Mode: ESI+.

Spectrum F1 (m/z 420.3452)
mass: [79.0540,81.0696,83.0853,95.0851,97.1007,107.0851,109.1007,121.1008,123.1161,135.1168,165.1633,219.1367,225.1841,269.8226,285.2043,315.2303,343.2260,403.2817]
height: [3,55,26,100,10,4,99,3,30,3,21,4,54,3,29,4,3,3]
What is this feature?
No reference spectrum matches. Formula: undetermined. Small ions: 165.1633 C12H21+, 123.1161 C9H15+, 109.1007 C8H13+, 97.1007 C7H13+, 95.0851 C7H11+, 83.0853 C6H11+, 81.0696 C6H9+. Eluted at 10.9 min.

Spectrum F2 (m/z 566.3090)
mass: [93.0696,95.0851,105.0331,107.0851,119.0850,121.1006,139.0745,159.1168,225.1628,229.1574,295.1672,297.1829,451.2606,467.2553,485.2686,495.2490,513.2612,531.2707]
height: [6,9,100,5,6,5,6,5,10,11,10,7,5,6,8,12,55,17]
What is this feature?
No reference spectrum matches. Formula: undetermined. Small ions: 159.1168 C12H15+, 121.1006 C9H13+, 119.0850 C9H11+, 107.0851 C8H11+, 95.0851 C7H11+, 93.0696 C7H9+. Eluted at 10.5 min.

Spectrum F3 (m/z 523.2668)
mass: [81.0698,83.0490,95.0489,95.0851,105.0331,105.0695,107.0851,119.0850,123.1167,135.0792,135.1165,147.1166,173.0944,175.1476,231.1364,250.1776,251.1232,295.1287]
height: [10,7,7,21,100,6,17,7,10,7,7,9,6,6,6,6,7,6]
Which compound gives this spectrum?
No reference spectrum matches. Formula: undetermined. Small ions: 147.1166 C11H15+, 135.1165 C10H15+, 123.1167 C9H15+, 119.0850 C9H11+, 107.0851 C8H11+, 105.0695 C8H9+, 95.0851 C7H11+, 95.0489 C6H7O+, 83.0490 C5H7O+, 81.0698 C6H9+. Eluted at 10.4 min.

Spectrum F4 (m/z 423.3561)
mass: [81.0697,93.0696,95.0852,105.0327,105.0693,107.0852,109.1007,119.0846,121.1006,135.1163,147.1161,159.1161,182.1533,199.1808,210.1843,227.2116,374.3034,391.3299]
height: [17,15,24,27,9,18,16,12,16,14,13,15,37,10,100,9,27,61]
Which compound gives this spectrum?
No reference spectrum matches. Formula: undetermined. Small ions: 159.1161 C12H15+, 147.1161 C11H15+, 135.1163 C10H15+, 121.1006 C9H13+, 119.0846 C9H11+, 109.1007 C8H13+, 107.0852 C8H11+, 105.0693 C8H9+, 95.0852 C7H11+, 93.0696 C7H9+, 81.0697 C6H9+. Eluted at 10.2 min.

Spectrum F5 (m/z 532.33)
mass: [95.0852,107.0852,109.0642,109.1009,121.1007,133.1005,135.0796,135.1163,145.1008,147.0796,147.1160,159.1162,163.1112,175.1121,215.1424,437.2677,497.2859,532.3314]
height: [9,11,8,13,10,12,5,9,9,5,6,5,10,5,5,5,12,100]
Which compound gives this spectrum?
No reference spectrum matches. Formula: undetermined. Small ions: 163.1112 C11H15O+, 159.1162 C12H15+, 147.1160 C11H15+, 145.1008 C11H13+, 135.1163 C10H15+, 133.1005 C10H13+, 121.1007 C9H13+, 109.1009 C8H13+, 109.0642 C7H9O+, 107.0852 C8H11+, 95.0852 C7H11+. Eluted at 10.3 min.

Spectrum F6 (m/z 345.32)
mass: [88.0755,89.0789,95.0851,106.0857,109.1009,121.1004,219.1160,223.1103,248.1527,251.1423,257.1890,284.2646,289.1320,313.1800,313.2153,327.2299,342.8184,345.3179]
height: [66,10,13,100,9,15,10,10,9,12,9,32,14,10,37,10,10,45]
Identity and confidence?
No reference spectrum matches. Formula: undetermined. Small ions: 121.1004 C9H13+, 109.1009 C8H13+, 106.0857 C4H12NO2+, 95.0851 C7H11+, 88.0755 C4H10NO+. Eluted at 10.9 min.

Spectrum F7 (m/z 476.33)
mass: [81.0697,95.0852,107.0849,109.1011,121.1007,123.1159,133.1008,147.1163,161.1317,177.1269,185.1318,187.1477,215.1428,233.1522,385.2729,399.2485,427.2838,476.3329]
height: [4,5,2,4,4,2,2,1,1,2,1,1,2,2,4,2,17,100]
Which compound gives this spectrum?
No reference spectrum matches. Formula: undetermined. Small ions: 161.1317 C12H17+, 147.1163 C11H15+, 133.1008 C10H13+, 123.1159 C9H15+, 121.1007 C9H13+, 109.1011 C8H13+, 107.0849 C8H11+, 95.0852 C7H11+, 81.0697 C6H9+. Eluted at 10.6 min.

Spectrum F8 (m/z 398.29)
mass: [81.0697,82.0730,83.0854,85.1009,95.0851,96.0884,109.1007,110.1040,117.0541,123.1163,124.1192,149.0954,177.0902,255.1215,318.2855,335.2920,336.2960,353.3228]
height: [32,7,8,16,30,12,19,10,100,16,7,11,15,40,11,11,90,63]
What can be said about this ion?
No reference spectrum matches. Formula: undetermined. Small ions: 149.0954 C10H13O+, 123.1163 C9H15+, 117.0541 C5H9O3+, 109.1007 C8H13+, 95.0851 C7H11+, 85.1009 C6H13+, 83.0854 C6H11+, 81.0697 C6H9+. Eluted at 11.0 min.

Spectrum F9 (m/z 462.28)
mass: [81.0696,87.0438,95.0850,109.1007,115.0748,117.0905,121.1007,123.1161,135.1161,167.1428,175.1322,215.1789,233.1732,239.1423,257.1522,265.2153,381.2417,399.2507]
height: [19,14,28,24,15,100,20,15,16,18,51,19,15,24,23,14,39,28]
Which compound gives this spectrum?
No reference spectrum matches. Formula: undetermined. Small ions: 167.1428 C11H19O+, 135.1161 C10H15+, 123.1161 C9H15+, 121.1007 C9H13+, 117.0905 C6H13O2+, 115.0748 C6H11O2+, 109.1007 C8H13+, 95.0850 C7H11+, 87.0438 C4H7O2+, 81.0696 C6H9+. Eluted at 10.4 min.

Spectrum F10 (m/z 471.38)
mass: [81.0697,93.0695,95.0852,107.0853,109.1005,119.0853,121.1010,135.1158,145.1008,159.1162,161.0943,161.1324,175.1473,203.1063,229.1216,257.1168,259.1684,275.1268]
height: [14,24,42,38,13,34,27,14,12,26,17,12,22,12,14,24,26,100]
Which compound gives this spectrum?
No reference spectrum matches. Formula: undetermined. Small ions: 161.1324 C12H17+, 159.1162 C12H15+, 145.1008 C11H13+, 135.1158 C10H15+, 121.1010 C9H13+, 119.0853 C9H11+, 109.1005 C8H13+, 107.0853 C8H11+, 95.0852 C7H11+, 93.0695 C7H9+, 81.0697 C6H9+. Eluted at 10.6 min.

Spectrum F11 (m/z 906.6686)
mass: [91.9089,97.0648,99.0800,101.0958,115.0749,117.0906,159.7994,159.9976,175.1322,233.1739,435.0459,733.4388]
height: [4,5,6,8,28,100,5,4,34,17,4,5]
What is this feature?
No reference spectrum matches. Formula: undetermined. Small ions: 117.0906 C6H13O2+, 115.0749 C6H11O2+, 101.0958 C6H13O+, 99.0800 C6H11O+. Eluted at 10.5 min.

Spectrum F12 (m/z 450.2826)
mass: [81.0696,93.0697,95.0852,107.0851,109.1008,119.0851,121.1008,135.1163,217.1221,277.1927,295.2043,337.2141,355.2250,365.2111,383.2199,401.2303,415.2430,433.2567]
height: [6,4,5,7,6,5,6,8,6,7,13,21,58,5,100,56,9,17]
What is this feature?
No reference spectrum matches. Formula: undetermined. Small ions: 135.1163 C10H15+, 121.1008 C9H13+, 119.0851 C9H11+, 109.1008 C8H13+, 107.0851 C8H11+, 95.0852 C7H11+, 81.0696 C6H9+. Eluted at 10.2 min.

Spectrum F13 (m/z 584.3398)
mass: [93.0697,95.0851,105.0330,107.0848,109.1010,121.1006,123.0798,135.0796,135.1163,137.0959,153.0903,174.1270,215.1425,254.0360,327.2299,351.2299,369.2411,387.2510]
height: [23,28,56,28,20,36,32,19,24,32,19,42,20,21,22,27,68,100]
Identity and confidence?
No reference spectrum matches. Formula: undetermined. Small ions: 174.1270 C12H16N+, 137.0959 C9H13O+, 135.1163 C10H15+, 123.0798 C8H11O+, 121.1006 C9H13+, 109.1010 C8H13+, 107.0848 C8H11+, 95.0851 C7H11+, 93.0697 C7H9+. Eluted at 10.3 min.

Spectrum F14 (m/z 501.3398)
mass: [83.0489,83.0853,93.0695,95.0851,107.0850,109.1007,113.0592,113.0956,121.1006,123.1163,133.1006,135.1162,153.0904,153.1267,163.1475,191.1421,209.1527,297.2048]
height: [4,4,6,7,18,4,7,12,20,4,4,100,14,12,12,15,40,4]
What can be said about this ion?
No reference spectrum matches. Formula: undetermined. Small ions: 163.1475 C12H19+, 153.1267 C10H17O+, 135.1162 C10H15+, 121.1006 C9H13+, 113.0956 C7H13O+, 113.0592 C6H9O2+, 107.0850 C8H11+, 95.0851 C7H11+, 93.0695 C7H9+. Eluted at 10.4 min.

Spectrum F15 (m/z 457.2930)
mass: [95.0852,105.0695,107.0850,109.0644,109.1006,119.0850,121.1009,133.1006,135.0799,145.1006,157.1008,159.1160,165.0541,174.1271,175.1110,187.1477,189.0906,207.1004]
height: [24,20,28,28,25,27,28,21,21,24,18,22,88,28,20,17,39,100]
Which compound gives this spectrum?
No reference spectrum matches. Formula: undetermined. Small ions: 174.1271 C12H16N+, 159.1160 C12H15+, 157.1008 C12H13+, 145.1006 C11H13+, 135.0799 C9H11O+, 133.1006 C10H13+, 121.1009 C9H13+, 119.0850 C9H11+, 109.1006 C8H13+, 109.0644 C7H9O+, 107.0850 C8H11+, 105.0695 C8H9+, 95.0852 C7H11+. Eluted at 10.4 min.

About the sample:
Source given for the study: environmental samples
Acquired on: Q Exactive
Preparation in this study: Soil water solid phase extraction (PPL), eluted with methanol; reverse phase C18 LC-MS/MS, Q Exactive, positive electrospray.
Run details: material: soil dissolved organic matter; method: C18 reverse phase, positive mode, Q Exactive; extract: solid phase extraction (PPL), methanol; setting: Amazon rain-forest soil
Study: Soil DOM
